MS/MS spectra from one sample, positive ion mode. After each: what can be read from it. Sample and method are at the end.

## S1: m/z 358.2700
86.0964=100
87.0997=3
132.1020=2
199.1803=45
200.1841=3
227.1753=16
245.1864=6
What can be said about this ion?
Likely formula C18H35N3O4 ([M+H]+, ion C18H36N3O4+). Retention time: 196 s.
Chance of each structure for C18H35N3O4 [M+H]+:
  Leu-leu-leu, CC(C)CC(N)C(=O)NC(CC(C)C)C(=O)NC(CC(C)C)C(=O)O (0.15)
  Ile-Ile-Ile, CCC(C)C(N)C(=O)NC(C(=O)NC(C(=O)O)C(C)CC)C(C)CC (0.04)
  not listed (0.81)
Peak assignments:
  m/z 86.0964 C5H12N+
  m/z 199.1803 C11H23N2O+
  m/z 227.1753 C12H23N2O2+
  m/z 245.1864 C12H25N2O3+

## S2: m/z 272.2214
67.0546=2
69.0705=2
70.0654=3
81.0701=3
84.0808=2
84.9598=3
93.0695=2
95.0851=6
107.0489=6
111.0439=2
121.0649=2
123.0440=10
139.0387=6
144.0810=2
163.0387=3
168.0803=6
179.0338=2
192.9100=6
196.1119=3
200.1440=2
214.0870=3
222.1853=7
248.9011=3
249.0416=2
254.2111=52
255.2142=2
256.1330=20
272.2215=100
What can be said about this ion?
[M+H]+ of C15H29NO3; a weak lead is COC(=O)CCCCCCCC1CCC(O)C(C)N1 or something close to it. Retention time: 197 s.
Chance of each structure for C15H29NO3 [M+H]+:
  COC(=O)CCCCCCCC1CCC(O)C(C)N1 (0.41)
  not listed (0.59)
Peak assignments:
  m/z 70.0654 C4H8N+
  m/z 81.0701 C6H9+
  m/z 95.0851 C7H11+
  m/z 107.0489 C7H7O+
  m/z 111.0439 C6H7O2+
  m/z 123.0440 C7H7O2+
  m/z 222.1853 C14H24NO+ loss of CH6O2
  m/z 254.2111 C15H28NO2+ loss of H2O
  m/z 272.2215 C15H30NO3+ (precursor)

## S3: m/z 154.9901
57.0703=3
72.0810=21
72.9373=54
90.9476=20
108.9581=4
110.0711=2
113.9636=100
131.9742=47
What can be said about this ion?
Reads as inorganic or metal-containing ion. Retention time: 198 s.

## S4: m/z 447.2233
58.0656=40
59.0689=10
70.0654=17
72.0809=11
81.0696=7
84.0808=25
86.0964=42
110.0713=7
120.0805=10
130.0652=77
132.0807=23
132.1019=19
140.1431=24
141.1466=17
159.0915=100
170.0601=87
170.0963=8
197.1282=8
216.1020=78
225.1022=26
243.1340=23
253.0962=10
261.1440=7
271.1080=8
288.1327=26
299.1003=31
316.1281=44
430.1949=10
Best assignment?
[M+H]+ of C22H30N4O6; a weak lead is CCC(C)C(NC(=O)C(CCC(=O)O)NC(=O)C(N)Cc1c[nH]c2ccccc12)C(=O)O or something close to it. Likely class: Polypeptides. Retention time: 199 s.
Chance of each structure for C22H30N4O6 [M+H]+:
  CCC(C)C(NC(=O)C(CCC(=O)O)NC(=O)C(N)Cc1c[nH]c2ccccc12)C(=O)O (0.25)
  CC(C)CC(NC(=O)C(CCC(=O)O)NC(=O)C(N)Cc1c[nH]c2ccccc12)C(=O)O (0.06)
  not listed (0.69)
Peak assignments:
  m/z 58.0656 C3H8N+
  m/z 70.0654 C4H8N+
  m/z 72.0809 C4H10N+
  m/z 81.0696 C6H9+
  m/z 84.0808 C5H10N+
  m/z 86.0964 C5H12N+
  m/z 110.0713 C5H8N3+
  m/z 120.0805 C8H10N+
  m/z 130.0652 C9H8N+
  m/z 132.0807 C9H10N+
  m/z 132.1019 C6H14NO2+
  m/z 140.1431 C9H18N+
  m/z 159.0915 C10H11N2+
  m/z 170.0601 C11H8NO+
  m/z 170.0963 C12H12N+
  m/z 197.1282 C10H17N2O2+
  m/z 216.1020 C13H14NO2+
  m/z 225.1022 C14H13N2O+
  m/z 243.1340 C11H19N2O4+
  m/z 253.0962 C15H13N2O2+
  m/z 261.1440 C11H21N2O5+
  m/z 271.1080 C15H15N2O3+
  m/z 288.1327 C12H20N2O6+•
  m/z 316.1281 C16H18N3O4+

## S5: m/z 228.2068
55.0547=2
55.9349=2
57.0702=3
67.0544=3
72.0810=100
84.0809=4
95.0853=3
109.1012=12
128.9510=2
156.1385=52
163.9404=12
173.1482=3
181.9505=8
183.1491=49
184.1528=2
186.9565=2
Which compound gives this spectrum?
Tentative composition C12H26N3O+. Retention time: 199 s.
Peak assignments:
  m/z 72.0810 C4H10N+
  m/z 109.1012 C8H13+
  m/z 156.1385 C9H18NO+ loss of C3H8N2
  m/z 183.1491 C10H19N2O+ loss of C2H7N

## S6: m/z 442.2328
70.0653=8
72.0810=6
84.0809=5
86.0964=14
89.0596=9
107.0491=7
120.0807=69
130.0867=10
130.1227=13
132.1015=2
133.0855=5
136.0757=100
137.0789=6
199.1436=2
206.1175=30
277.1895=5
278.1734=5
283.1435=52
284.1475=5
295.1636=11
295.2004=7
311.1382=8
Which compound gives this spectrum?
Likely formula C24H31N3O5 ([M+H]+, ion C24H32N3O5+). Likely class: Carboxylic acids and derivatives. Retention time: 201 s.
Chance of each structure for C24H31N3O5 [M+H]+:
  Tyr-Phe-Leu, CC(C)CC(NC(=O)C(Cc1ccccc1)NC(=O)C(N)Cc1ccc(O)cc1)C(=O)O (0.09)
  Phe-Tyr-Leu, CC(C)CC(NC(=O)C(Cc1ccc(O)cc1)NC(=O)C(N)Cc1ccccc1)C(=O)O (0.08)
  Phe-Tyr-Ile, CCC(C)C(NC(=O)C(Cc1ccc(O)cc1)NC(=O)C(N)Cc1ccccc1)C(=O)O (0.06)
  Tyr-Phe-Ile, CCC(C)C(NC(=O)C(Cc1ccccc1)NC(=O)C(N)Cc1ccc(O)cc1)C(=O)O (0.04)
  not listed (0.73)
Peak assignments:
  m/z 70.0653 C4H8N+
  m/z 72.0810 C4H10N+
  m/z 84.0809 C5H10N+
  m/z 86.0964 C5H12N+
  m/z 107.0491 C7H7O+
  m/z 120.0807 C8H10N+
  m/z 130.0867 C6H12NO2+
  m/z 130.1227 C7H16NO+
  m/z 136.0757 C8H10NO+
  m/z 206.1175 C12H16NO2+
  m/z 283.1435 C17H19N2O2+
  m/z 295.2004 C16H27N2O3+
  m/z 311.1382 C18H19N2O3+

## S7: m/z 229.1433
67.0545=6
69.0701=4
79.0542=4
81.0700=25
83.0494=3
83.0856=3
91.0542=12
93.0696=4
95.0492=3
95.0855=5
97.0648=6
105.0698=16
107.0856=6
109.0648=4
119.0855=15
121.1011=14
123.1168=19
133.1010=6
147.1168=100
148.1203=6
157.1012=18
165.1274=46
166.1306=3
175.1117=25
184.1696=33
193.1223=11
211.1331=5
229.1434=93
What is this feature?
Likely the lipid FA 12:2;O2 (C12H20O4, [M+H]+). Retention time: 203 s.
Peak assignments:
  m/z 67.0545 C5H7+
  m/z 69.0701 C5H9+
  m/z 81.0700 C6H9+
  m/z 91.0542 C7H7+
  m/z 95.0855 C7H11+
  m/z 97.0648 C6H9O+
  m/z 105.0698 C8H9+
  m/z 107.0856 C8H11+
  m/z 109.0648 C7H9O+
  m/z 119.0855 C9H11+
  m/z 121.1011 C9H13+
  m/z 123.1168 C9H15+
  m/z 133.1010 C10H13+ loss of C2H8O4
  m/z 147.1168 C11H15+ loss of CH6O4
  m/z 157.1012 C12H13+ loss of H8O4
  m/z 165.1274 C11H17O+ loss of CH2O2 + H2O
  m/z 175.1117 C12H15O+ loss of 3 H2O
  m/z 193.1223 C12H17O2+ loss of 2 H2O
  m/z 211.1331 C12H19O3+ loss of H2O
  m/z 229.1434 C12H21O4+ (precursor)

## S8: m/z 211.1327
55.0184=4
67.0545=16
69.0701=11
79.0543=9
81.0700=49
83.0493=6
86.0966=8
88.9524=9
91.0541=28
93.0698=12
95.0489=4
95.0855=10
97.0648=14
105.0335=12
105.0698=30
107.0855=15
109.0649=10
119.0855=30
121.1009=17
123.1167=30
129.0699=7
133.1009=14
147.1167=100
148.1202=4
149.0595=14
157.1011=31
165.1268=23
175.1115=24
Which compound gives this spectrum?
Tentatively the lipid FA 12:2;O2 (C12H20O4, [M+H-H2O]+). Retention time: 203 s.
Peak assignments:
  m/z 55.0184 C3H3O+
  m/z 67.0545 C5H7+
  m/z 69.0701 C5H9+
  m/z 79.0543 C6H7+
  m/z 81.0700 C6H9+
  m/z 83.0493 C5H7O+
  m/z 91.0541 C7H7+
  m/z 93.0698 C7H9+
  m/z 95.0489 C6H7O+
  m/z 95.0855 C7H11+
  m/z 97.0648 C6H9O+
  m/z 105.0335 C7H5O+
  m/z 105.0698 C8H9+
  m/z 107.0855 C8H11+
  m/z 109.0649 C7H9O+
  m/z 119.0855 C9H11+ loss of C3H8O3
  m/z 121.1009 C9H13+ loss of C3H6O3
  m/z 123.1167 C9H15+ loss of C3H4O3
  m/z 129.0699 C10H9+ loss of C2H10O3
  m/z 133.1009 C10H13+ loss of C2H6O3
  m/z 147.1167 C11H15+ loss of CH2O2 + H2O
  m/z 149.0595 C9H9O2+ loss of C3H10O
  m/z 157.1011 C12H13+ loss of 3 H2O
  m/z 165.1268 C11H17O+ loss of CH2O2
  m/z 175.1115 C12H15O+ loss of 2 H2O

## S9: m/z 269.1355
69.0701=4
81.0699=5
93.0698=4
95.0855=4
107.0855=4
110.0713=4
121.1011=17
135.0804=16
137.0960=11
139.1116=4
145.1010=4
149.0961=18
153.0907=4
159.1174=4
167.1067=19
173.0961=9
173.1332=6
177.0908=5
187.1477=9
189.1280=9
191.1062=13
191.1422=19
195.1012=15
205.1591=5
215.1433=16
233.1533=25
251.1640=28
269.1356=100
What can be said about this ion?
Low-mass fragments fit 159.1174 C12H15+, 145.1010 C11H13+, 139.1116 C9H15O+, 110.0713 C5H8N3+, 107.0855 C8H11+, 95.0855 C7H11+, 93.0698 C7H9+, 81.0699 C6H9+, 69.0701 C5H9+. Often a marker: 110.0713 (histidine immonium); isomers are possible. Retention time: 203 s.

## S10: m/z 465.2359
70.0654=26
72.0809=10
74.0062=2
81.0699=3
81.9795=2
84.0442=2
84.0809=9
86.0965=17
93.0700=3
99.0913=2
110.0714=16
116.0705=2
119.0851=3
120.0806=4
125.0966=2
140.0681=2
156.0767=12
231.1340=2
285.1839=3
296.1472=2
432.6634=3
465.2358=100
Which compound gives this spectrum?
Low-mass fragments fit 156.0767 C6H10N3O2+, 125.0966 C8H13O+, 120.0806 C8H10N+, 119.0851 C9H11+, 116.0705 C5H10NO2+, 110.0714 C5H8N3+, 99.0913 C5H11N2+, 93.0700 C7H9+, 86.0965 C5H12N+, 84.0809 C5H10N+, 84.0442 C4H6NO+, 81.0699 C6H9+, 72.0809 C4H10N+, 70.0654 C4H8N+. Often a marker: 120.0806 (phenylalanine immonium), 110.0714 (histidine immonium), 86.0965 (leucine or isoleucine immonium); isomers are possible. Retention time: 204 s.

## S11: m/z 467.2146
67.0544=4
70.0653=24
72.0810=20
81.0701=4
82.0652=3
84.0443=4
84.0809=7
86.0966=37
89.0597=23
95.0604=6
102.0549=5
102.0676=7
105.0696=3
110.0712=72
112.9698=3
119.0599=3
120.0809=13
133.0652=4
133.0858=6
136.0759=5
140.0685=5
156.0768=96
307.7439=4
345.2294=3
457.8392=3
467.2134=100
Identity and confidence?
Ion formula C24H32N2NaO6+; adduct and structure open. This ion alone may not settle the call. Retention time: 207 s.
Peak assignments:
  m/z 70.0653 C4H8N+
  m/z 72.0810 C4H10N+
  m/z 84.0443 C4H6NO+
  m/z 84.0809 C5H10N+
  m/z 86.0966 C5H12N+
  m/z 95.0604 C5H7N2+
  m/z 102.0549 C4H8NO2+
  m/z 120.0809 C8H10N+
  m/z 133.0652 C9H9O+
  m/z 136.0759 C8H10NO+
  m/z 140.0685 C5H11NNaO2+
  m/z 467.2134 C24H32N2NaO6+ (precursor)

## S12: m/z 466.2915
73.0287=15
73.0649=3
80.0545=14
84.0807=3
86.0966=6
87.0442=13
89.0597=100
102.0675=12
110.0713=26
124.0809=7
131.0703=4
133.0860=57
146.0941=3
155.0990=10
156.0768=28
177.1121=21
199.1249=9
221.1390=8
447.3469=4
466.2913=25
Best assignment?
Likely formula C24H39N3O6 ([M+H]+, ion C24H40N3O6+). A better scan would help confirm this. Retention time: 209 s.
Peak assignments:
  m/z 73.0287 C3H5O2+
  m/z 86.0966 C5H12N+
  m/z 87.0442 C4H7O2+
  m/z 110.0713 C5H8N3+
  m/z 131.0703 C6H11O3+
  m/z 156.0768 C6H10N3O2+
  m/z 466.2913 C24H40N3O6+ (precursor)

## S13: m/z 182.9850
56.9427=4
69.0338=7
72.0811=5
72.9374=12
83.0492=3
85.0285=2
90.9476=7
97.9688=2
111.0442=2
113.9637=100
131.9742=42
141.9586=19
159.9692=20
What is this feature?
Reads as inorganic or metal-containing ion. Retention time: 209 s.

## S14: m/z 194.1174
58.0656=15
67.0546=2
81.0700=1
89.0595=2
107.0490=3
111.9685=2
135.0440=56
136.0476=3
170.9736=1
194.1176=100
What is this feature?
[M]+ of C11H16NO2; best candidate, uncertain: (4-carboxyphenyl)methyl-trimethylazanium, C[N+](C)(C)Cc1ccc(C(=O)O)cc1. Retention time: 212 s.
Chance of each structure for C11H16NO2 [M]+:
  (4-carboxyphenyl)methyl-trimethylazanium, C[N+](C)(C)Cc1ccc(C(=O)O)cc1 (0.58)
  (3-carboxyphenyl)methyl-trimethylazanium, C[N+](C)(C)Cc1cccc(C(=O)O)c1 (0.06)
  not listed (0.36)
Peak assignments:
  m/z 58.0656 C3H8N+
  m/z 107.0490 C7H7O+ loss of C4H9NO
  m/z 135.0440 C8H7O2+ loss of C3H9N
  m/z 194.1176 C11H16NO2+ (precursor)

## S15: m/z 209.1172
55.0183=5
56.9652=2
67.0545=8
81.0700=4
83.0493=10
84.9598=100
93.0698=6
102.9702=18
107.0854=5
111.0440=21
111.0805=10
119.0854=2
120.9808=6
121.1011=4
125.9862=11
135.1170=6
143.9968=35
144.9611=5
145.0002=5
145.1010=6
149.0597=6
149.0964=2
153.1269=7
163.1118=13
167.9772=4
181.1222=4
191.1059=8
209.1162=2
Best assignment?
Ion formula C12H17O3+; adduct and structure open. Some main peaks are unassigned, so the spectrum may be mixed. Retention time: 213 s.

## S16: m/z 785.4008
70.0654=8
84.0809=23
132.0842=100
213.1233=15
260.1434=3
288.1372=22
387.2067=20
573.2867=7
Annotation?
Likely formula C38H56N8O8S ([M+H]+, ion C38H57N8O8S+). Retention time: 214 s.
Chance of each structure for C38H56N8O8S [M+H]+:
  CSCCC(C(=O)NC(CCC(N)=O)C(=O)NC(C(=O)NC(Cc1c[nH]c2ccccc12)C(=O)N1CCCC1C(=O)N1CCCC1C(=O)O)C(C)C)N(C)C (in silico) (0.10)
  not listed (0.90)
Peak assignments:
  m/z 70.0654 C4H8N+
  m/z 84.0809 C5H10N+
  m/z 132.0842 C6H14NS+

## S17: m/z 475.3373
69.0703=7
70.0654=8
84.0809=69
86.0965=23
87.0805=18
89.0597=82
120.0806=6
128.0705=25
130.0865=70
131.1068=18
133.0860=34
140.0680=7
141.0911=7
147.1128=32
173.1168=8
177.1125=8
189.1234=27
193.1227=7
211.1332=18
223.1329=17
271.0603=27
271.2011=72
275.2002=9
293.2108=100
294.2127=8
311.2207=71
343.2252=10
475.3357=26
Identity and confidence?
Tentative composition C24H47N2O7+. Retention time: 216 s.
Peak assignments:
  m/z 69.0703 C5H9+
  m/z 70.0654 C4H8N+
  m/z 84.0809 C5H10N+
  m/z 86.0965 C5H12N+
  m/z 87.0805 C5H11O+
  m/z 120.0806 C8H10N+
  m/z 128.0705 C6H10NO2+
  m/z 130.0865 C6H12NO2+
  m/z 131.1068 C7H15O2+
  m/z 141.0911 C8H13O2+
  m/z 147.1128 C6H15N2O2+
  m/z 173.1168 C9H17O3+
  m/z 189.1234 C8H17N2O3+
  m/z 193.1227 C12H17O2+
  m/z 211.1332 C12H19O3+
  m/z 223.1329 C13H19O3+
  m/z 271.2011 C14H27N2O3+
  m/z 311.2207 C18H31O4+
  m/z 343.2252 C22H31O3+
  m/z 475.3357 C24H47N2O7+ (precursor)

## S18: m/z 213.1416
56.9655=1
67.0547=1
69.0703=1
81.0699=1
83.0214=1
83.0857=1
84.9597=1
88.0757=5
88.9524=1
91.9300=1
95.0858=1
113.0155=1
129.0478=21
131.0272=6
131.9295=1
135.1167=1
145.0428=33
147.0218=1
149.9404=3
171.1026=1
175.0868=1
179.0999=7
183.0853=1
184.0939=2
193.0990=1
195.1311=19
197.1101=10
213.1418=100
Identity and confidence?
Precursor loses H2O to 195.1311. Retention time: 216 s.

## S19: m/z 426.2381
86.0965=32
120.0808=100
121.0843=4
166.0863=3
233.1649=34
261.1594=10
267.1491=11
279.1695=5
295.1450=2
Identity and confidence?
[M+H]+ of C24H31N3O4; a weak lead is Leu-Phe-Phe, CC(C)CC(N)C(=O)NC(Cc1ccccc1)C(=O)NC(Cc1ccccc1)C(=O)O or something close to it. Likely class: Polypeptides. Retention time: 219 s.
Chance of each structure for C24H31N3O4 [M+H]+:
  Phe-Leu-Phe, CC(C)CC(NC(=O)C(N)Cc1ccccc1)C(=O)NC(Cc1ccccc1)C(=O)O (0.25)
  Leu-Phe-Phe, CC(C)CC(N)C(=O)NC(Cc1ccccc1)C(=O)NC(Cc1ccccc1)C(=O)O (0.14)
  Phe-Phe-Leu, CC(C)CC(NC(=O)C(Cc1ccccc1)NC(=O)C(N)Cc1ccccc1)C(=O)O (0.04)
  Phe-Ile-Phe, CCC(C)C(NC(=O)C(N)Cc1ccccc1)C(=O)NC(Cc1ccccc1)C(=O)O (0.03)
  not listed (0.54)
Peak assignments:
  m/z 86.0965 C5H12N+
  m/z 120.0808 C8H10N+
  m/z 233.1649 C14H21N2O+
  m/z 261.1594 C15H21N2O2+
  m/z 267.1491 C17H19N2O+
  m/z 279.1695 C15H23N2O3+

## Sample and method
Species: Mus musculus
Mass spectrometer: Q Exactive
Preparation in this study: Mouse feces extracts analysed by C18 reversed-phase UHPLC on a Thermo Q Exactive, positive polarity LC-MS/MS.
Material: feces
Medium: normal chow diet
Genotype: ob/ob leptin-deficient
Project: SEED - Fpr1
Repository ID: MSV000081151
